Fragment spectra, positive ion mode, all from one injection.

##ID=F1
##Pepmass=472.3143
(70.0642,6.02)
(72.0810,10.91) (C4H10N+)
(84.0816,7.14) (C5H10N+)
(86.0971,34.55) (C5H12N+)
(102.0562,5.10)
(110.0706,5.66) (C5H8N3+)
(120.0832,8.76)
(129.0662,7.14) (C5H9N2O2+)
(129.1037,22.99)
(132.0991,4.53)
(136.0751,11.11) (C8H10NO+)
(157.0973,100.00) (C7H13N2O2+)
(157.1342,23.71) (C8H17N2O+)
(158.0994,10.60)
(159.0935,6.52)
(165.0584,4.38)
(183.1132,20.59) (C9H15N2O2+)
(185.1275,13.05)
(186.1242,3.87)
(214.1567,13.20)
(215.1604,4.13)
(228.1344,77.49) (C10H18N3O3+)
(229.1398,4.64)
(242.1516,6.37)
(243.1486,5.81)
(245.1895,21.30)
(246.1896,5.71)
(313.2234,27.42) (C15H29N4O3+)
(341.2196,6.32) (C16H29N4O4+)
END
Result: Tentative composition C22H42N5O6+. The call may need more than this one scan. (p = 0.65). It comes off at 3.3 min.

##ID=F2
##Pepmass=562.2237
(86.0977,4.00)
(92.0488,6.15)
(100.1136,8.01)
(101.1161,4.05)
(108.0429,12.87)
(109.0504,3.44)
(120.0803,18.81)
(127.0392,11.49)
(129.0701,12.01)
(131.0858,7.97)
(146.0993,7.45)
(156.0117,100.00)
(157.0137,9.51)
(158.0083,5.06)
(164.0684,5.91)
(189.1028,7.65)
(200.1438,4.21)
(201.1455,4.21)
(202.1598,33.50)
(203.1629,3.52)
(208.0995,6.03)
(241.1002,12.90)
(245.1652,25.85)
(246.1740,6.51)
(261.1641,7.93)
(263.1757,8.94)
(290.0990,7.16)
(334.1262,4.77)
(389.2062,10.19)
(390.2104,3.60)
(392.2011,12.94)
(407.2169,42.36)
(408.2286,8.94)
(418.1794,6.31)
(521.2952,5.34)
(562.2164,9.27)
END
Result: Small ions: 131.0858 C10H11+, 129.0701 C10H9+, 127.0392 C6H7O3+, 120.0803 C8H10N+. Often a marker: 120.0803 (phenylalanine immonium); isomers are possible. No formula scored well. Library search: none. It comes off at 5.1 min.

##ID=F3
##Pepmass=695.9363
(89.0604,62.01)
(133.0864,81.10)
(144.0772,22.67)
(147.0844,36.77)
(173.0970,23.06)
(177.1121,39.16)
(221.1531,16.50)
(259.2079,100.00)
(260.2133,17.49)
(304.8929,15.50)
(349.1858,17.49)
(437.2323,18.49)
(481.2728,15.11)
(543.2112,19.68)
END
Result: Small ions: 144.0772 C5H10N3O2+, 133.0864 C6H13O3+, 89.0604 C4H9O2+. Often a marker: 133.0864 (polyethylene glycol unit), 89.0604 (polyethylene glycol unit); isomers are possible. No formula scored well. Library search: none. It comes off at 5.7 min.

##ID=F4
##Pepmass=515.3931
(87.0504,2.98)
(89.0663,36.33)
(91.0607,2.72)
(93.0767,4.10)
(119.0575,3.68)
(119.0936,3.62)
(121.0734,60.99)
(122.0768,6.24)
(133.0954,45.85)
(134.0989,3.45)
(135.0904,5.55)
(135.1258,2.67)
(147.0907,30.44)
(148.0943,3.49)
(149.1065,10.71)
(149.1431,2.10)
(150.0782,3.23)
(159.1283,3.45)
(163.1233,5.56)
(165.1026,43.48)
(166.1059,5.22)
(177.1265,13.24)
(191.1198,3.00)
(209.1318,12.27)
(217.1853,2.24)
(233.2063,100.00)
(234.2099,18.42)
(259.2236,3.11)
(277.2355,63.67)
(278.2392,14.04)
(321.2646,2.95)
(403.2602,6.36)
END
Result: Small ions: 165.1026 C9H13N2O+, 163.1233 C10H15N2+. No formula scored well. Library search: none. It comes off at 6.6 min.

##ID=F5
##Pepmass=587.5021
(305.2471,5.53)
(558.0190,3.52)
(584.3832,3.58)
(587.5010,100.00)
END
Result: Tentative composition C36H68NaO4+. It comes off at 10.1 min.

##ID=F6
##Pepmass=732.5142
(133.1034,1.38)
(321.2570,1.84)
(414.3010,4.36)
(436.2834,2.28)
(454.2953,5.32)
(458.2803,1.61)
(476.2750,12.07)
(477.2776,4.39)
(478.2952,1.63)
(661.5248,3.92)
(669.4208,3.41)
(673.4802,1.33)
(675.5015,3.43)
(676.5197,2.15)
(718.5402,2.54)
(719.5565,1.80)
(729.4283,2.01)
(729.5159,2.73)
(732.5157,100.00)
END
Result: Tentative composition C44H71NNaO6+. Another ion of the same compound would help confirm this. It comes off at 10.2 min.

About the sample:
Organism: Homo sapiens
Instrument: maXis
Preparation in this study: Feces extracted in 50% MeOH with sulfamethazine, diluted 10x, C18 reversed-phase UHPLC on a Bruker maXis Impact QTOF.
Treatment: with buffer
Extract: 50% methanol
Method: C18 RP-UHPLC, Bruker maXis Impact
Material: feces
Clinical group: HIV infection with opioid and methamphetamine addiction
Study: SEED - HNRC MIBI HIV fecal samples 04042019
